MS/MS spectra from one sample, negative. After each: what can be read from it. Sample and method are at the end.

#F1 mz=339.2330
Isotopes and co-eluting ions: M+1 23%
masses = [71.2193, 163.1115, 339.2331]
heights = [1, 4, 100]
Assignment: Ion formula C23H31O2-; adduct and structure open. This scan alone may not settle the call. Eluted at 783 s. Collision energy 21.5.

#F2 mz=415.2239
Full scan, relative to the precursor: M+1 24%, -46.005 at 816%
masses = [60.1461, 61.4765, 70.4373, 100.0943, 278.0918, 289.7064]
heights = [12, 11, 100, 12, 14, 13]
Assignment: Tentative composition C23H31N2O5-. Much of the strong signal is not assigned to this ion. Eluted at 783 s. Collision energy 21.5.

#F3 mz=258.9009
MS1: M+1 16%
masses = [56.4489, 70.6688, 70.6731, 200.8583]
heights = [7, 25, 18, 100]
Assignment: Reads as inorganic or metal-containing ion. This scan alone may not settle the call. Eluted at 785 s. Collision energy 21.5.

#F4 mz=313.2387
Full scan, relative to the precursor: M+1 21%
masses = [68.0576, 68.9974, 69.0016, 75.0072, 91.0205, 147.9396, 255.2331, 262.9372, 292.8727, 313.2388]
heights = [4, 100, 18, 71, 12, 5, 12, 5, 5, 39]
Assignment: Ion C18H33O4-, likely [M-H]- of C18H34O4; structure open. Eluted at 785 s. Collision energy 21.5.
Assigned peaks: m/z 313.2388 C18H33O4- precursor | m/z 255.2331 C16H31O2- | m/z 68.9974 C3HO2-
Possible structures for C18H34O4 [M-H]- (probability): 2-hexadecanoyloxyacetic acid, CCCCCCCCCCCCCCCC(=O)OCC(=O)O 14% | none of these 86%

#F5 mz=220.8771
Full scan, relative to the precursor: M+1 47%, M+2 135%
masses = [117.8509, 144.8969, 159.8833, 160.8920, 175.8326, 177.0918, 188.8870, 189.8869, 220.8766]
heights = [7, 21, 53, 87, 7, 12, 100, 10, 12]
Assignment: Reads as inorganic or metal-containing ion. Eluted at 786 s. Collision energy 21.5.

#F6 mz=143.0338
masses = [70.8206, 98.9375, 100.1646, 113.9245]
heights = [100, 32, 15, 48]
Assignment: Reads as inorganic or metal-containing ion. The spectrum may be mixed. Eluted at 787 s. Collision energy 21.5.

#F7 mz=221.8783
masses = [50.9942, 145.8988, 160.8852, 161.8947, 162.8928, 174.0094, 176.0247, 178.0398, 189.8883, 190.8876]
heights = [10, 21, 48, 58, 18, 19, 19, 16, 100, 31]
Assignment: Reads as inorganic or metal-containing ion. Eluted at 788 s. Collision energy 21.5.

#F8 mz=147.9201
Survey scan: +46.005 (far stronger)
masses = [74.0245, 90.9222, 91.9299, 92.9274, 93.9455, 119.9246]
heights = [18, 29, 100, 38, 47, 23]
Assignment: Reads as inorganic or metal-containing ion. Eluted at 789 s. Collision energy 21.5.

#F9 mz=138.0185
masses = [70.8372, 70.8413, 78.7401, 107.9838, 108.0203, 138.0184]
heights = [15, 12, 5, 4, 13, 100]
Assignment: Reads as inorganic or metal-containing ion. This scan alone may not settle the call. Eluted at 790 s. Collision energy 21.5.

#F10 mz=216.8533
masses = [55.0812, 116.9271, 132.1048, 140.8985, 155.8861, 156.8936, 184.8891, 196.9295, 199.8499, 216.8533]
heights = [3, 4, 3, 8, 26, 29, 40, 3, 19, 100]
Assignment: Reads as inorganic or metal-containing ion. The spectrum may be mixed. Eluted at 791 s. Collision energy 21.5.

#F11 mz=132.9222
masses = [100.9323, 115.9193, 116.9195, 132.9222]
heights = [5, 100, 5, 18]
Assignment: Reads as inorganic or metal-containing ion. This scan alone may not settle the call. Eluted at 791 s. Collision energy 21.5.

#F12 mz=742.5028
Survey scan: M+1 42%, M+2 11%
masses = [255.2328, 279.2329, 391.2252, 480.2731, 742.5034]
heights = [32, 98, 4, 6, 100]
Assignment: Ion C40H73NO9P-, likely [M-H]- of C40H74NO9P; structure open. Class: Glycerophospholipids. Eluted at 791 s. Collision energy 21.5.
Assigned peaks: m/z 742.5034 C40H73NO9P- precursor | m/z 480.2731 C22H43NO8P- | m/z 391.2252 C19H36O6P- | m/z 279.2329 C18H31O2- | m/z 255.2328 C16H31O2-
Possible structures for C40H74NO9P [M-H]- (probability): CCCCCC=CCC=CCCCCCCCC(=O)OC(COC(=O)CCCCCCCCCCCCCCC)COP(=O)(O)OCCNC=O (in silico) 16% | none of these 84%

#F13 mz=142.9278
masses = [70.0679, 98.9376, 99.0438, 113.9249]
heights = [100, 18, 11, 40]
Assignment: Reads as inorganic or metal-containing ion. This scan alone may not settle the call. The spectrum may be mixed. Eluted at 792 s. Collision energy 21.5.

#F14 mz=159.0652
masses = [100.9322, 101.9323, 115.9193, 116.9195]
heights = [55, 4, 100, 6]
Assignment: Reads as inorganic or metal-containing ion. The spectrum may be mixed. Eluted at 792 s. Collision energy 21.5.

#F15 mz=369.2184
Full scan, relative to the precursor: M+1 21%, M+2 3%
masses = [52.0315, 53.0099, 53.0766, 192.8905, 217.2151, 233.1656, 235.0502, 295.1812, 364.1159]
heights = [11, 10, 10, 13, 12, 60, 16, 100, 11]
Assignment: Tentative composition C22H29N2O3-. This scan alone may not settle the call. Eluted at 793 s. Collision energy 21.5.
Assigned peaks: m/z 295.1812 C19H23N2O- | m/z 233.1656 C14H21N2O-

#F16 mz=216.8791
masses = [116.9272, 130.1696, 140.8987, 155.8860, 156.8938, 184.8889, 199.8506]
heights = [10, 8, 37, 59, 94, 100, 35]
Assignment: Reads as inorganic or metal-containing ion. Eluted at 793 s. Collision energy 21.5.

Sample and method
Sample origin: Solanum lycopersicum
Instrument: Thermo Q Exactive Plus Orbitrap
This injection: strain: Moneymaker; material: roots; method: C30 reversed phase, negative mode; treatment: hypoxia (48 h waterlogging); extract: isopropanol/chloroform/methanol lipid extraction; chromatography: Reversed phase; Thermo Accucore C30 (150 x 2.1mm,2.6um)
Dataset: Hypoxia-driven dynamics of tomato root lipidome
